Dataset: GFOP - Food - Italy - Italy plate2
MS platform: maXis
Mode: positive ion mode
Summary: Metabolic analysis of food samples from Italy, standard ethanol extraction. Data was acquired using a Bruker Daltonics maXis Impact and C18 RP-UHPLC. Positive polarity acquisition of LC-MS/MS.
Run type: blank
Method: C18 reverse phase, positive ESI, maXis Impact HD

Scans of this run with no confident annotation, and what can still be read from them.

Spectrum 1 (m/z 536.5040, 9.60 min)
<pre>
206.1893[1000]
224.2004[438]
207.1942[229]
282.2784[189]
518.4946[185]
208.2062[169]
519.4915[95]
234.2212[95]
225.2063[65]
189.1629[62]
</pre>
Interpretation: A weak lead: Cer 34:2;O2, C34H65NO3, [M+H]+.
Peaks:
- m/z 518.4946 C34H64NO2+
- m/z 282.2784 C18H36NO+
- m/z 234.2212 C16H28N+
- m/z 224.2004 C14H26NO+
- m/z 208.2062 C14H26N+
- m/z 206.1893 C14H24N+
- m/z 189.1629 C14H21+

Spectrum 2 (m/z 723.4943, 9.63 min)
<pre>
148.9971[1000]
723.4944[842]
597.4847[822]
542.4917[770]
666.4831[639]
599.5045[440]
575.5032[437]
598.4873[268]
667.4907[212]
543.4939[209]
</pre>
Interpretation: Ion C39H73NaO8P+, likely [M+Na]+ of C39H73O8P; structure open.
Chance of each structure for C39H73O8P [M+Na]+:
- 1-palmitoyl-2-linoleoyl-glycero-3-phosphoethanol, CCCCCC=CCC=CCCCCCCCC(=O)OC(COC(=O)CCCCCCCCCCCCCCC)COP(=O)(O)OCC, p=0.18
- CCCC=CCC=CCCCCCCCC(=O)OC(COC(=O)CCCCCCCCCCCCCCCCC)COP(=O)(O)OCC, p=0.10
- CCCCCC=CCC=CCCCCCCCC(=O)OC(COC(=O)C(C)CCCCCCCCCCCCC)COP(=O)(O)OCC, p=0.07
- CCCCC=CCC=CCCCCCCCC(=O)OC(COC(=O)CCCCCCCCCCCCCCCC)COP(=O)(O)OCC, p=0.05
- other, p=0.60
Peaks:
- m/z 723.4944 precursor
- m/z 599.5045 C37H68NaO4+
- m/z 148.9971 C2H7NaO4P+

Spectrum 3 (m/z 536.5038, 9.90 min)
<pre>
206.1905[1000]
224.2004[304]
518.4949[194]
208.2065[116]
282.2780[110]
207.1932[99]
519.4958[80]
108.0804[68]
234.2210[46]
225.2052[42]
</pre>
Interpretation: A weak lead: Cer 34:2;O2, C34H65NO3, [M+H]+.
Peaks:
- m/z 518.4949 C34H64NO2+
- m/z 282.2780 C18H36NO+
- m/z 234.2210 C16H28N+
- m/z 224.2004 C14H26NO+
- m/z 208.2065 C14H26N+
- m/z 206.1905 C14H24N+
- m/z 108.0804 C7H10N+

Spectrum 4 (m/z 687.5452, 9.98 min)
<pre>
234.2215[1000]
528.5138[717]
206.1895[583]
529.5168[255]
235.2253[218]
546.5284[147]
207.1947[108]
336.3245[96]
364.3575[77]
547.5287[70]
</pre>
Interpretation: Likely the lipid PE-Cer 36:2;O2 (C38H75N2O6P, [M+H]+).
Peaks:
- m/z 528.5138 C36H66NO+
- m/z 364.3575 C24H46NO+
- m/z 336.3245 C22H42NO+
- m/z 234.2215 C16H28N+
- m/z 206.1895 C14H24N+

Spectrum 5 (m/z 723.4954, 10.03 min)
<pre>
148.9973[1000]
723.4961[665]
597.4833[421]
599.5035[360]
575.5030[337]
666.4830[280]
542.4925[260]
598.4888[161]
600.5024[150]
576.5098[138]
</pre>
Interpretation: Tentatively CCCCCC=CCC=CCCCCCCCC(=O)OCC(COP(=O)(O)OCC)OC(=O)CCCCCCCCCCCCCCC or a related isomer (C39H73O8P, [M+Na]+). Class: Glycerophospholipids.
Chance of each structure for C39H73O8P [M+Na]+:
- 1-palmitoyl-2-linoleoyl-glycero-3-phosphoethanol, CCCCCC=CCC=CCCCCCCCC(=O)OC(COC(=O)CCCCCCCCCCCCCCC)COP(=O)(O)OCC, p=0.30
- CCCCCC=CCC=CCCCCCCCC(=O)OCC(COP(=O)(O)OCC)OC(=O)CCCCCCCCCCCCCCC, p=0.20
- CCCCCC=CCC=CCCCCCCCC(=O)OC(COC(=O)C(C)CCCCCCCCCCCCC)COP(=O)(O)OCC, p=0.04
- other, p=0.46
Peaks:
- m/z 723.4961 precursor
- m/z 599.5035 C37H68NaO4+
- m/z 148.9973 C2H7NaO4P+

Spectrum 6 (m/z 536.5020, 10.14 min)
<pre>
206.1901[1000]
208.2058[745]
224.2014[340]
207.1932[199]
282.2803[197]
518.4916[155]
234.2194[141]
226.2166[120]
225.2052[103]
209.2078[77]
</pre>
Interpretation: A weak lead: Cer 34:2;O2, C34H65NO3, [M+H]+.
Peaks:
- m/z 518.4916 C34H64NO2+
- m/z 282.2803 C18H36NO+
- m/z 226.2166 C14H28NO+
- m/z 224.2014 C14H26NO+
- m/z 208.2058 C14H26N+
- m/z 206.1901 C14H24N+

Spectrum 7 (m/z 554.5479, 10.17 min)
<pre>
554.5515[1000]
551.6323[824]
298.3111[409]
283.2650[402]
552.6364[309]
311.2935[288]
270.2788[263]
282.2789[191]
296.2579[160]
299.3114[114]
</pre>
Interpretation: Composition C35H72NO3+; not identified further.

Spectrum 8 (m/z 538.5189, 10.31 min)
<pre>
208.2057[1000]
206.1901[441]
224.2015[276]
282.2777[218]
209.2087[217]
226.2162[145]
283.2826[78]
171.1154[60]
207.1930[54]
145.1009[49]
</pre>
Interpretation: A weak lead: Cer 34:1;O2, C34H67NO3, [M+H]+.
Peaks:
- m/z 282.2777 C18H36NO+
- m/z 226.2162 C14H28NO+
- m/z 224.2015 C14H26NO+
- m/z 208.2057 C14H26N+
- m/z 206.1901 C14H24N+
- m/z 145.1009 C11H13+

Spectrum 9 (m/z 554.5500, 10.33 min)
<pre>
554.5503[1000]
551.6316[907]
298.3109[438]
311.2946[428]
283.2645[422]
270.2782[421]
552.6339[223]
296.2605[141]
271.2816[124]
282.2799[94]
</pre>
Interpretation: Composition C35H72NO3+; not identified further.
Peaks:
- m/z 554.5503 precursor
- m/z 311.2946 C20H39O2+
- m/z 298.3109 C19H40NO+
- m/z 283.2645 C18H35O2+
- m/z 282.2799 C18H36NO+
- m/z 270.2782 C17H36NO+

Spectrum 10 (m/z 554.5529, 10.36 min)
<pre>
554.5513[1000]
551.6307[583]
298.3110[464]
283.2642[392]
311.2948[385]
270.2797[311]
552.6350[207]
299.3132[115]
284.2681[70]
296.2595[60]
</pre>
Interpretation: Composition C35H72NO3+; not identified further.
Peaks:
- m/z 554.5513 precursor
- m/z 311.2948 C20H39O2+
- m/z 298.3110 C19H40NO+
- m/z 296.2595 C18H34NO2+
- m/z 283.2642 C18H35O2+
- m/z 270.2797 C17H36NO+

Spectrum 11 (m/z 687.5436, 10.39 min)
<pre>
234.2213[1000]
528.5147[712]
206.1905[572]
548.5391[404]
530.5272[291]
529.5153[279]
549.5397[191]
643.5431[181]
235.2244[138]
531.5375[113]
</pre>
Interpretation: Likely the lipid PE-Cer 36:2;O2 (C38H75N2O6P, [M+H]+).
Peaks:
- m/z 548.5391 C36H70NO2+
- m/z 530.5272 C36H68NO+
- m/z 528.5147 C36H66NO+
- m/z 234.2213 C16H28N+
- m/z 206.1905 C14H24N+

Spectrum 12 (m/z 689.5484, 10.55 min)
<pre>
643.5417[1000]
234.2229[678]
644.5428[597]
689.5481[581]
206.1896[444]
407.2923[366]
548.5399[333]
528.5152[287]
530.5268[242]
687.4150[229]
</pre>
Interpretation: Losses from the precursor: CH2O2 to 643.5417. Candidate ion formulas, none certain: C38H77N2O6S+ (92% of fragment height). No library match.

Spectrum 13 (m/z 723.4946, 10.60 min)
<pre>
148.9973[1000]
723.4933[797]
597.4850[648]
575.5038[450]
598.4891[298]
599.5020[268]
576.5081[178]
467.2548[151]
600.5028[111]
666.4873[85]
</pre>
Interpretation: Tentatively CCCCCC=CCC=CCCCCCCCC(=O)OCC(COP(=O)(O)OCC)OC(=O)CCCCCCCCCCCCCCC or a related isomer (C39H73O8P, [M+Na]+). Class: Glycerophospholipids.
Chance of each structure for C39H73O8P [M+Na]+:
- 1-palmitoyl-2-linoleoyl-glycero-3-phosphoethanol, CCCCCC=CCC=CCCCCCCCC(=O)OC(COC(=O)CCCCCCCCCCCCCCC)COP(=O)(O)OCC, p=0.30
- CCCCCC=CCC=CCCCCCCCC(=O)OCC(COP(=O)(O)OCC)OC(=O)CCCCCCCCCCCCCCC, p=0.20
- CCCCCC=CCC=CCCCCCCCC(=O)OC(COC(=O)C(C)CCCCCCCCCCCCC)COP(=O)(O)OCC, p=0.04
- other, p=0.46
Peaks:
- m/z 723.4933 precursor
- m/z 599.5020 C37H68NaO4+
- m/z 467.2548 C23H41NaO6P+
- m/z 148.9973 C2H7NaO4P+

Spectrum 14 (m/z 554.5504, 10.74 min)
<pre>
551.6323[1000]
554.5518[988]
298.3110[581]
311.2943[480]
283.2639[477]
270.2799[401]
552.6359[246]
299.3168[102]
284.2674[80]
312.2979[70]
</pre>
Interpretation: Composition C35H72NO3+; not identified further.
Peaks:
- m/z 554.5518 precursor
- m/z 311.2943 C20H39O2+
- m/z 298.3110 C19H40NO+
- m/z 283.2639 C18H35O2+
- m/z 270.2799 C17H36NO+

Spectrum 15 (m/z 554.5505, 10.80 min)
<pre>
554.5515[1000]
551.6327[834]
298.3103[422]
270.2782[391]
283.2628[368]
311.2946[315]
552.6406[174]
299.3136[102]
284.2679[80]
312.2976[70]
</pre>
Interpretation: Composition C35H72NO3+; not identified further.
Peaks:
- m/z 554.5515 precursor
- m/z 311.2946 C20H39O2+
- m/z 298.3103 C19H40NO+
- m/z 283.2628 C18H35O2+
- m/z 270.2782 C17H36NO+

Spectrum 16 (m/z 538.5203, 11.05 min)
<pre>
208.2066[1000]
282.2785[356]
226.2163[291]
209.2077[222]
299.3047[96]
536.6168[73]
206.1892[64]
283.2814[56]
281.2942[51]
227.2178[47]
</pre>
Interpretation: A weak lead: Cer 34:1;O2, C34H67NO3, [M+H]+. This scan alone may not settle the call.
Peaks:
- m/z 282.2785 C18H36NO+
- m/z 226.2163 C14H28NO+
- m/z 208.2066 C14H26N+
- m/z 206.1892 C14H24N+

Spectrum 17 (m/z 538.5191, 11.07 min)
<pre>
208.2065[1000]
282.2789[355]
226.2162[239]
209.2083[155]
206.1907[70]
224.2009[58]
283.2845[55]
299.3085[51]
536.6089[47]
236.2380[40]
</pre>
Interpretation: A weak lead: Cer 34:1;O2, C34H67NO3, [M+H]+.
Peaks:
- m/z 282.2789 C18H36NO+
- m/z 226.2162 C14H28NO+
- m/z 224.2009 C14H26NO+
- m/z 208.2065 C14H26N+
- m/z 206.1907 C14H24N+

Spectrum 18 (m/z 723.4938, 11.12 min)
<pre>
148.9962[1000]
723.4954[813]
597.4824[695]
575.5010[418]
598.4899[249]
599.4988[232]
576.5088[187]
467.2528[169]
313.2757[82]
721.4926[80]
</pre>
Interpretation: Composition C39H73NaO8P+; not identified further.
Peaks:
- m/z 599.4988 C37H68NaO4+
- m/z 598.4899 C37H67NaO4+•
- m/z 467.2528 C23H41NaO6P+

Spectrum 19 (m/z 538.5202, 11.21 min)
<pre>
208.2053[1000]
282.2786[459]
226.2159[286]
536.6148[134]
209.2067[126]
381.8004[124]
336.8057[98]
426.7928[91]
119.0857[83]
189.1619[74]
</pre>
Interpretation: A weak lead: Cer 34:1;O2, C34H67NO3, [M+H]+.
Peaks:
- m/z 282.2786 C18H36NO+
- m/z 226.2159 C14H28NO+
- m/z 208.2053 C14H26N+
- m/z 119.0857 C9H11+

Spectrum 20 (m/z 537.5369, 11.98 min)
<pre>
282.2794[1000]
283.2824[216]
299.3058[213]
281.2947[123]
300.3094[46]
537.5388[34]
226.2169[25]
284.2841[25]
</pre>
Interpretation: Tentatively N-[2-(hexadecanoylamino)ethyl]hexadecanamide, CCCCCCCCCCCCCCCC(=O)NCCNC(=O)CCCCCCCCCCCCCCC or a related isomer (C34H68N2O2, [M+H]+). Class: Fatty Acyls.
Chance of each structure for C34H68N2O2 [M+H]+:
- N-[2-(hexadecanoylamino)ethyl]hexadecanamide, CCCCCCCCCCCCCCCC(=O)NCCNC(=O)CCCCCCCCCCCCCCC, p=0.68
- other, p=0.32
Peaks:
- m/z 537.5388 precursor
- m/z 299.3058 C18H39N2O+
- m/z 282.2794 C18H36NO+
- m/z 281.2947 C18H37N2+

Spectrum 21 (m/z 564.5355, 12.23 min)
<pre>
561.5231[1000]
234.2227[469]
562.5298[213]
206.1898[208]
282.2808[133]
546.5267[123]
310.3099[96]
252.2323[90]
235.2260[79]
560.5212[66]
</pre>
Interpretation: Tentative composition C36H70NO3+. Much of the strong signal is not assigned to this ion.

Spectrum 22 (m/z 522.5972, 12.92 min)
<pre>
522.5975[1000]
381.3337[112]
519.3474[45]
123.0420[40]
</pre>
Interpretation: Composition C36H76N+; not identified further.

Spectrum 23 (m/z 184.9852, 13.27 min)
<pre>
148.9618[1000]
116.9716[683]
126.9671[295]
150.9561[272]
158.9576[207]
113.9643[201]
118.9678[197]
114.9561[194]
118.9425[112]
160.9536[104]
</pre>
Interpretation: Reads as inorganic or metal-containing ion.
